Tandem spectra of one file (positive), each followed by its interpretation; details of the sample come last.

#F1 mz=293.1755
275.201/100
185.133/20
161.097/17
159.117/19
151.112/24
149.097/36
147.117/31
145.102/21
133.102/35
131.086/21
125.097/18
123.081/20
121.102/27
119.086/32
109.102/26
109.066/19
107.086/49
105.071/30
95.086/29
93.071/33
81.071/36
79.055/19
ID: Composition C17H25O4+; not identified further. Estimated probability 0.93. Eluted at 15.9 min.
Peaks:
- 79.055 C6H7+
- 81.071 C6H9+
- 93.071 C7H9+
- 95.086 C7H11+ (C10H14O4 lost)
- 105.071 C8H9+ (C9H16O4 lost)
- 107.086 C8H11+ (C9H14O4 lost)
- 109.066 C7H9O+ (C10H16O3 lost)
- 109.102 C8H13+ (C9H12O4 lost)
- 119.086 C9H11+ (C8H14O4 lost)
- 121.102 C9H13+ (C8H12O4 lost)
- 123.081 C8H11O+ (C9H14O3 lost)
- 125.097 C8H13O+ (C9H12O3 lost)
- 131.086 C10H11+ (C7H14O4 lost)
- 133.102 C10H13+ (C7H12O4 lost)
- 145.102 C11H13+ (C6H12O4 lost)
- 147.117 C11H15+ (C6H10O4 lost)
- 149.097 C10H13O+ (C7H12O3 lost)
- 151.112 C10H15O+ (C7H10O3 lost)
- 159.117 C12H15+ (C5H10O4 lost)
- 161.097 C11H13O+ (C6H12O3 lost)
- 185.133 C14H17+ (C3H8O4 lost)

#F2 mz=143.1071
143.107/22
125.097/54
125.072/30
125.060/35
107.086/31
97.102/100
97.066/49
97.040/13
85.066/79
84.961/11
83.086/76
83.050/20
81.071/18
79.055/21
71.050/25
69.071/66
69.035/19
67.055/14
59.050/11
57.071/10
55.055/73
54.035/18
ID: Ion C8H15O2+, likely [M+H]+ of C8H14O2; structure open. Estimated probability 0.83. Eluted at 15.9 min.
Peaks:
- 55.055 C4H7+ (C4H8O2 lost)
- 57.071 C4H9+ (C4H6O2 lost)
- 59.050 C3H7O+ (C5H8O lost)
- 67.055 C5H7+ (C3H8O2 lost)
- 69.035 C4H5O+ (C4H10O lost)
- 69.071 C5H9+ (C3H6O2 lost)
- 71.050 C4H7O+ (C4H8O lost)
- 79.055 C6H7+ (C2H8O2 lost)
- 81.071 C6H9+ (C2H6O2 lost)
- 83.050 C5H7O+ (C3H8O lost)
- 83.086 C6H11+ (C2H4O2 lost)
- 85.066 C5H9O+ (C3H6O lost)
- 97.066 C6H9O+ (C2H6O lost)
- 97.102 C7H13+ (CH2O2 lost)
- 107.086 C8H11+ (2 H2O lost)
- 125.097 C8H13O+ (H2O lost)
- 143.107 precursor

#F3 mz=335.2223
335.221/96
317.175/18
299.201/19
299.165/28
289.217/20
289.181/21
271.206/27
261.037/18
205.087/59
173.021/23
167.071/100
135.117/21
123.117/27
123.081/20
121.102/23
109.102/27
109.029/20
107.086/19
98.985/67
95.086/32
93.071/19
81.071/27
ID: Losses from the precursor: 2 H2O to 299.201, CH2O2 to 289.217, C2H6O to 289.181, CH2O2 + H2O to 271.206. By mass alone: 135.117 C10H15+, 123.117 C9H15+, 121.102 C9H13+, 109.102 C8H13+, 109.029 C6H5O2+, 107.086 C8H11+, 95.086 C7H11+, 93.071 C7H9+, 81.071 C6H9+. Eluted at 15.9 min.

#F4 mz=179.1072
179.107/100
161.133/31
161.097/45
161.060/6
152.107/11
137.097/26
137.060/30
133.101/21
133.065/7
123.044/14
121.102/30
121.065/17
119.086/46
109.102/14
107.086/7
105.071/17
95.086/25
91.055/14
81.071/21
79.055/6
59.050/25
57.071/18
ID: Ion C11H15O2+, likely [M+H]+ of C11H14O2; structure open. Estimated probability 0.82. Eluted at 15.9 min.
Peaks:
- 57.071 C4H9+ (C7H6O2 lost)
- 59.050 C3H7O+ (C8H8O lost)
- 79.055 C6H7+ (C5H8O2 lost)
- 81.071 C6H9+ (C5H6O2 lost)
- 91.055 C7H7+ (C4H8O2 lost)
- 95.086 C7H11+ (C4H4O2 lost)
- 105.071 C8H9+ (C3H6O2 lost)
- 107.086 C8H11+ (C3H4O2 lost)
- 109.102 C8H13+ (C3H2O2 lost)
- 119.086 C9H11+ (C2H4O2 lost)
- 121.065 C8H9O+ (C3H6O lost)
- 121.102 C9H13+ (C2H2O2 lost)
- 123.044 C7H7O2+ (C4H8 lost)
- 133.065 C9H9O+ (C2H6O lost)
- 133.101 C10H13+ (CH2O2 lost)
- 137.060 C8H9O2+ (C3H6 lost)
- 137.097 C9H13O+ (C2H2O lost)
- 161.097 C11H13O+ (H2O lost)
- 179.107 precursor

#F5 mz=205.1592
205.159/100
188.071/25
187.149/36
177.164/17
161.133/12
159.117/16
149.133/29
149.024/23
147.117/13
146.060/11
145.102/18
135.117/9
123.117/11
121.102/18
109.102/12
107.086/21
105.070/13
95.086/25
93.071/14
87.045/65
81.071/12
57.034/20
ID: Composition C14H21O+; not identified further. Estimated probability 1.00. Eluted at 15.9 min.
Peaks:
- 57.034 C3H5O+ (C11H16 lost)
- 81.071 C6H9+ (C8H12O lost)
- 93.071 C7H9+ (C7H12O lost)
- 95.086 C7H11+ (C7H10O lost)
- 105.070 C8H9+ (C6H12O lost)
- 107.086 C8H11+ (C6H10O lost)
- 109.102 C8H13+ (C6H8O lost)
- 121.102 C9H13+ (C5H8O lost)
- 123.117 C9H15+ (C5H6O lost)
- 135.117 C10H15+ (C4H6O lost)
- 145.102 C11H13+ (C3H8O lost)
- 147.117 C11H15+ (C3H6O lost)
- 149.133 C11H17+ (C3H4O lost)
- 159.117 C12H15+ (C2H6O lost)
- 161.133 C12H17+ (C2H4O lost)
- 177.164 C13H21+ (CO lost)
- 187.149 C14H19+ (H2O lost)
- 205.159 precursor

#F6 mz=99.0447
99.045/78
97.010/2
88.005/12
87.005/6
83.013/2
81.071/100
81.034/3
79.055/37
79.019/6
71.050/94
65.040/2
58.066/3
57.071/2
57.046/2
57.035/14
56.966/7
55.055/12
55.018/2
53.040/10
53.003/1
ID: Best ion formula, uncertain: C5H7O2+. Eluted at 15.9 min.

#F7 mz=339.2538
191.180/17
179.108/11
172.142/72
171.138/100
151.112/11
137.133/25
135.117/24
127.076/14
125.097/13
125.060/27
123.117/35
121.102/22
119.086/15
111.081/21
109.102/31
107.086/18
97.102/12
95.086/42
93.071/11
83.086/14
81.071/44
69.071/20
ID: Ion C20H35O4+, likely [M+H]+ of C20H34O4; structure open. Estimated probability 0.87. Eluted at 15.9 min.
Peaks:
- 69.071 C5H9+
- 81.071 C6H9+
- 83.086 C6H11+
- 93.071 C7H9+
- 95.086 C7H11+
- 97.102 C7H13+
- 107.086 C8H11+
- 109.102 C8H13+
- 111.081 C7H11O+
- 119.086 C9H11+
- 121.102 C9H13+
- 123.117 C9H15+
- 125.060 C7H9O2+
- 125.097 C8H13O+
- 127.076 C7H11O2+
- 135.117 C10H15+
- 137.133 C10H17+
- 151.112 C10H15O+ (C10H20O3 lost)
- 171.138 C10H19O2+ (C10H16O2 lost)
- 179.108 C11H15O2+ (C9H20O2 lost)
- 191.180 C14H23+ (C6H12O4 lost)

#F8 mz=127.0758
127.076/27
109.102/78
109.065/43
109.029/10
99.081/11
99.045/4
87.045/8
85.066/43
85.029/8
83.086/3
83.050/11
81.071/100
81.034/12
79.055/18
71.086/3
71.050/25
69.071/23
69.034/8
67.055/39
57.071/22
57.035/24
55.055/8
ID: Ion C7H11O2+, likely [M+H]+ of C7H10O2; structure open. Estimated probability 0.87. Eluted at 16.0 min.
Peaks:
- 55.055 C4H7+ (C3H4O2 lost)
- 57.035 C3H5O+ (C4H6O lost)
- 57.071 C4H9+ (C3H2O2 lost)
- 67.055 C5H7+ (C2H4O2 lost)
- 69.034 C4H5O+ (C3H6O lost)
- 69.071 C5H9+ (C2H2O2 lost)
- 71.050 C4H7O+ (C3H4O lost)
- 79.055 C6H7+ (CH4O2 lost)
- 81.034 C5H5O+ (C2H6O lost)
- 81.071 C6H9+ (CH2O2 lost)
- 83.050 C5H7O+ (C2H4O lost)
- 85.029 C4H5O2+ (C3H6 lost)
- 85.066 C5H9O+ (C2H2O lost)
- 87.045 C4H7O2+ (C3H4 lost)
- 99.081 C6H11O+ (CO lost)
- 109.065 C7H9O+ (H2O lost)
- 127.076 precursor

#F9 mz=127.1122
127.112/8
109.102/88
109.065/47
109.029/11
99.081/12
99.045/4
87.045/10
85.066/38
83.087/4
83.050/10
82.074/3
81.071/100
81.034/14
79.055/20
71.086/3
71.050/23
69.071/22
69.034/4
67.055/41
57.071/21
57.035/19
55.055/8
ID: Ion C8H15O+, likely [M+H]+ of C8H14O; structure open. Estimated probability 0.86. Eluted at 16.0 min.
Peaks:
- 55.055 C4H7+ (C4H8O lost)
- 57.035 C3H5O+ (C5H10 lost)
- 57.071 C4H9+ (C4H6O lost)
- 67.055 C5H7+ (C3H8O lost)
- 69.034 C4H5O+ (C4H10 lost)
- 69.071 C5H9+ (C3H6O lost)
- 71.050 C4H7O+ (C4H8 lost)
- 79.055 C6H7+ (C2H8O lost)
- 81.071 C6H9+ (C2H6O lost)
- 83.050 C5H7O+ (C3H8 lost)
- 85.066 C5H9O+ (C3H6 lost)
- 99.081 C6H11O+ (C2H4 lost)
- 109.102 C8H13+ (H2O lost)
- 127.112 precursor

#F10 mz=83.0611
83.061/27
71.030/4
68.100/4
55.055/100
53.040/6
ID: Ion C4H7N2+, likely [M+H]+ of C4H6N2; structure open. Eluted at 16.0 min.

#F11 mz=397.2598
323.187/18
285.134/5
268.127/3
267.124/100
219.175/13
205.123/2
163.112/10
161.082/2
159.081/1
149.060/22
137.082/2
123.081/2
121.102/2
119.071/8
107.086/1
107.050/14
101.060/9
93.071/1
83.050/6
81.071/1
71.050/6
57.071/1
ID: [M+H]+ of C22H36O6, probably CC(C)(C)c1cc(CCC(=O)OCC(CO)(CO)CO)cc(C(C)(C)C)c1O. Likely class: Fatty Acyls. Estimated probability 0.71. Eluted at 16.0 min.
Peaks:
- 71.050 C4H7O+
- 83.050 C5H7O+
- 101.060 C5H9O2+
- 107.050 C7H7O+ hydroxybenzyl
- 119.071 C5H11O3+ (*CC(CO)(CO)CO)
- 149.060 C9H9O2+
- 163.112 C11H15O+
- 219.175 C15H23O+ (*Cc1cc(C(C)(C)C)c(O)c(C(C)(C)C)c1)
- 267.124 C14H19O5+ (C8H18O lost)
- 285.134 C14H21O6+ (C8H16 lost)
- 323.187 C18H27O5+ (C4H10O lost)
Chance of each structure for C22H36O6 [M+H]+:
- CC(C)(C)c1cc(CCC(=O)OCC(CO)(CO)CO)cc(C(C)(C)C)c1O, p=71%
- CC(C)(C)c1cc(CCC(=O)C(O)C(CO)(CO)CO)cc(C(C)(C)C)c1O, p=3%
- something else, p=26%

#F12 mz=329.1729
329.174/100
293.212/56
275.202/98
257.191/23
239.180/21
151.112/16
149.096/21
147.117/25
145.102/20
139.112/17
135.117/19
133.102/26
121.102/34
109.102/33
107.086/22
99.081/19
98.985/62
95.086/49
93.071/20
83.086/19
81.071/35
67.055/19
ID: Composition C18H26NaO4+; not identified further. Another ion of the same compound would help confirm this. Estimated probability 0.93. Eluted at 16.1 min.
Peaks:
- 67.055 C5H7+
- 81.071 C6H9+
- 83.086 C6H11+
- 93.071 C7H9+
- 95.086 C7H11+
- 99.081 C6H11O+
- 107.086 C8H11+
- 109.102 C8H13+
- 121.102 C9H13+
- 133.102 C10H13+ (C8H13NaO4 lost)
- 135.117 C10H15+ (C8H11NaO4 lost)
- 139.112 C9H15O+ (C9H11NaO3 lost)
- 145.102 C11H13+ (C7H13NaO4 lost)
- 147.117 C11H15+ (C7H11NaO4 lost)
- 149.096 C10H13O+ (C8H13NaO3 lost)
- 151.112 C10H15O+ (C8H11NaO3 lost)
- 329.174 precursor

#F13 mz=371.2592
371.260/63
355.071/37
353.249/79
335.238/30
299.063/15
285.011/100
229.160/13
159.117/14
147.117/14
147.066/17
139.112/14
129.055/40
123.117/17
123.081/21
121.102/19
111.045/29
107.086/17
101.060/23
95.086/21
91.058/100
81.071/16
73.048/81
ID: Composition C24H35O3+; not identified further. This scan alone may not settle the call. Estimated probability 0.98. Eluted at 16.1 min.
Peaks:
- 81.071 C6H9+
- 95.086 C7H11+
- 101.060 C5H9O2+
- 107.086 C8H11+
- 111.045 C6H7O2+
- 121.102 C9H13+
- 123.081 C8H11O+
- 123.117 C9H15+
- 129.055 C6H9O3+
- 139.112 C9H15O+
- 147.117 C11H15+
- 159.117 C12H15+
- 229.160 C16H21O+ (C8H14O2 lost)
- 335.238 C24H31O+ (2 H2O lost)
- 353.249 C24H33O2+ (H2O lost)
- 371.260 precursor

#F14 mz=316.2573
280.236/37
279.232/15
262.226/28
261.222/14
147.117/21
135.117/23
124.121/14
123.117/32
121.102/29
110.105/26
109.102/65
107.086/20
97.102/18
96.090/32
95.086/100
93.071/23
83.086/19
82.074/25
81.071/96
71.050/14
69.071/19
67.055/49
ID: Best ion formula, uncertain: C18H35O4+. The selected precursor is its M+1 isotope peak. Estimated probability 0.78. Eluted at 16.1 min.

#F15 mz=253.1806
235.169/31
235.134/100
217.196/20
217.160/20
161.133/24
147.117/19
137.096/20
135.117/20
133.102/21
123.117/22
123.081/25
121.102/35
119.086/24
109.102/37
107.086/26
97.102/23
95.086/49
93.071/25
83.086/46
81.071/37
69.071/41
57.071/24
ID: Composition C15H25O3+; not identified further. Estimated probability 0.99. Eluted at 16.1 min.
Peaks:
- 57.071 C4H9+ (C11H16O3 lost)
- 69.071 C5H9+ (C10H16O3 lost)
- 81.071 C6H9+ (C9H16O3 lost)
- 83.086 C6H11+ (C9H14O3 lost)
- 93.071 C7H9+ (C8H16O3 lost)
- 95.086 C7H11+ (C8H14O3 lost)
- 97.102 C7H13+ (C8H12O3 lost)
- 107.086 C8H11+ (C7H14O3 lost)
- 109.102 C8H13+ (C7H12O3 lost)
- 119.086 C9H11+ (C6H14O3 lost)
- 121.102 C9H13+ (C6H12O3 lost)
- 123.081 C8H11O+ (C7H14O2 lost)
- 123.117 C9H15+ (C6H10O3 lost)
- 133.102 C10H13+ (C5H12O3 lost)
- 135.117 C10H15+ (C5H10O3 lost)
- 137.096 C9H13O+ (C6H12O2 lost)
- 147.117 C11H15+ (C4H10O3 lost)
- 161.133 C12H17+ (C3H8O3 lost)
- 217.160 C15H21O+ (2 H2O lost)
- 235.169 C15H23O2+ (H2O lost)

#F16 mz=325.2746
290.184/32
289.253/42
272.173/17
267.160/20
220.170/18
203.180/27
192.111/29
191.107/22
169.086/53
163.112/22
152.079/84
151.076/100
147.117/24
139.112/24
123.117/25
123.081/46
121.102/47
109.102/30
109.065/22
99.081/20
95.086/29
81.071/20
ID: Ion C20H37O3+, likely [M+H]+ of C20H36O3; structure open. Estimated probability 0.82. Eluted at 16.1 min.
Peaks:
- 81.071 C6H9+
- 95.086 C7H11+
- 99.081 C6H11O+
- 109.065 C7H9O+
- 109.102 C8H13+
- 121.102 C9H13+
- 123.081 C8H11O+
- 123.117 C9H15+
- 139.112 C9H15O+ (C11H22O2 lost)
- 147.117 C11H15+ (C9H22O3 lost)
- 151.076 C9H11O2+ (C11H26O lost)
- 163.112 C11H15O+ (C9H22O2 lost)
- 169.086 C9H13O3+ (C11H24 lost)
- 289.253 C20H33O+ (2 H2O lost)

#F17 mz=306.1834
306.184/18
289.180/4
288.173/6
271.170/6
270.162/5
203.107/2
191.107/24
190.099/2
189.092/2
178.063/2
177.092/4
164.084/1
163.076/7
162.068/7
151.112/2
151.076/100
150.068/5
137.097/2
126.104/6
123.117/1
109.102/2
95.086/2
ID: Ranked ion formulas (unconfirmed): C16H24N3O3+, score 0.50. If right, neutral C16H23N3O3, [M+H]+. Assuming C16H24N3O3+: fragment formulas: 288.173 C16H22N3O2+, 270.162 C16H20N3O+, 191.107 C12H15O2+, 163.076 C10H11O2+, 162.068 C8H8N3O+, 151.076 C9H11O2+. Eluted at 16.1 min.

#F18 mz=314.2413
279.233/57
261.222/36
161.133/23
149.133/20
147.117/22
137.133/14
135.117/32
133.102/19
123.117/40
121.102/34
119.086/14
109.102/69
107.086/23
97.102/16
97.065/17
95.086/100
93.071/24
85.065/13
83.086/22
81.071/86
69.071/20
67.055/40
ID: Best ion formula, uncertain: C18H33O4+. The selected precursor is its M+1 isotope peak. Estimated probability 0.69. Eluted at 16.1 min.

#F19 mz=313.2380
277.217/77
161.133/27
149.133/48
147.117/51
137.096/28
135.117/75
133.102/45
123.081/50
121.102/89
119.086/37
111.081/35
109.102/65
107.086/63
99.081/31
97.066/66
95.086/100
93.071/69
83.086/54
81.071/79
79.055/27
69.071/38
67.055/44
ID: A weak lead: FA 18:1;O3, C18H34O5, [M+H-H2O]+. Estimated probability 0.51. Eluted at 16.1 min.
Peaks:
- 67.055 C5H7+
- 69.071 C5H9+
- 79.055 C6H7+
- 81.071 C6H9+
- 83.086 C6H11+
- 93.071 C7H9+
- 95.086 C7H11+
- 97.066 C6H9O+
- 99.081 C6H11O+
- 107.086 C8H11+
- 109.102 C8H13+
- 111.081 C7H11O+
- 119.086 C9H11+ (C9H22O4 lost)
- 121.102 C9H13+ (C9H20O4 lost)
- 123.081 C8H11O+ (C10H22O3 lost)
- 133.102 C10H13+ (C8H20O4 lost)
- 135.117 C10H15+ (C8H18O4 lost)
- 137.096 C9H13O+ (C9H20O3 lost)
- 147.117 C11H15+ (C7H18O4 lost)
- 149.133 C11H17+ (C7H16O4 lost)
- 161.133 C12H17+ (C6H16O4 lost)
- 277.217 C18H29O2+ (2 H2O lost)

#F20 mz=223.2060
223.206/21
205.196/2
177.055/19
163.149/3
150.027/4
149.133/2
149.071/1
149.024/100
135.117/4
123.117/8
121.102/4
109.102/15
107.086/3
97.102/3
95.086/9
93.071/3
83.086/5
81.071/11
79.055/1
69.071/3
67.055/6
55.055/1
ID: Composition C15H27O+; not identified further. Much of the strong signal is not assigned to this ion. Eluted at 16.1 min.

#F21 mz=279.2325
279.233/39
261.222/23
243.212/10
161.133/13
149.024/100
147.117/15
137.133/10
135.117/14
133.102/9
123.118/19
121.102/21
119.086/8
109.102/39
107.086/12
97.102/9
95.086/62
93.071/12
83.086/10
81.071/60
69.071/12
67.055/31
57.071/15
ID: Composition C18H31O2+; not identified further. Likely class: Fatty Acyls. Estimated probability 1.00. Eluted at 16.1 min.
Peaks:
- 57.071 C4H9+
- 67.055 C5H7+
- 69.071 C5H9+
- 81.071 C6H9+ (C12H22O2 lost)
- 83.086 C6H11+ (C12H20O2 lost)
- 93.071 C7H9+ (C11H22O2 lost)
- 95.086 C7H11+ (C11H20O2 lost)
- 97.102 C7H13+ (C11H18O2 lost)
- 107.086 C8H11+ (C10H20O2 lost)
- 109.102 C8H13+ (C10H18O2 lost)
- 119.086 C9H11+ (C9H20O2 lost)
- 121.102 C9H13+ (C9H18O2 lost)
- 123.118 C9H15+ (C9H16O2 lost)
- 133.102 C10H13+ (C8H18O2 lost)
- 135.117 C10H15+ (C8H16O2 lost)
- 137.133 C10H17+ (C8H14O2 lost)
- 147.117 C11H15+ (C7H16O2 lost)
- 161.133 C12H17+ (C6H14O2 lost)
- 243.212 C18H27+ (2 H2O lost)
- 261.222 C18H29O+ (H2O lost)
- 279.233 precursor

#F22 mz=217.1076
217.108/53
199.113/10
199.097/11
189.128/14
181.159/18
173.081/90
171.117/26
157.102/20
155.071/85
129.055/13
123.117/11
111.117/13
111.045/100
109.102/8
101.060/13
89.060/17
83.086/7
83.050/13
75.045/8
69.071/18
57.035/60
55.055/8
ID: Composition C10H17O5+; not identified further. This scan alone may not settle the call. Estimated probability 0.97. Eluted at 16.1 min.
Peaks:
- 55.055 C4H7+ (C6H10O5 lost)
- 57.035 C3H5O+ (C7H12O4 lost)
- 69.071 C5H9+ (C5H8O5 lost)
- 75.045 C3H7O2+ (C7H10O3 lost)
- 83.050 C5H7O+ (C5H10O4 lost)
- 83.086 C6H11+ (C4H6O5 lost)
- 89.060 C4H9O2+ (C6H8O3 lost)
- 101.060 C5H9O2+ (C5H8O3 lost)
- 109.102 C8H13+ (C2H4O5 lost)
- 111.045 C6H7O2+ (C4H10O3 lost)
- 111.117 C8H15+ (C2H2O5 lost)
- 129.055 C6H9O3+ (C4H8O2 lost)
- 155.071 C8H11O3+ (C2H6O2 lost)
- 173.081 C8H13O4+ (C2H4O lost)
- 199.097 C10H15O4+ (H2O lost)
- 217.108 precursor
Chance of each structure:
- Lactone G (AA-DEG), O=C1CCCCC(=O)OCCOCCO1 as [M+H]+, p=30%
- bis(2-hydroxyethyl) hexanedioate, O=C(CCCCC(=O)OCCO)OCCO as [M+H-H2O]+, p=9%
- 6-[2-(2-hydroxyethoxy)ethoxy]-6-oxohexanoic acid, O=C(O)CCCCC(=O)OCCOCCO as [M+H-H2O]+, p=8%
- something else, p=53%

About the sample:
Species: Mus musculus
Acquired on: Q-Exactive
Study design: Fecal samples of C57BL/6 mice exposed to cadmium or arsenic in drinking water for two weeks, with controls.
Sample: strain: C57BL/6; time: 2 weeks exposure; medium: drinking water; material: feces; method: nanoLC Q-Exactive positive DDA
Dataset: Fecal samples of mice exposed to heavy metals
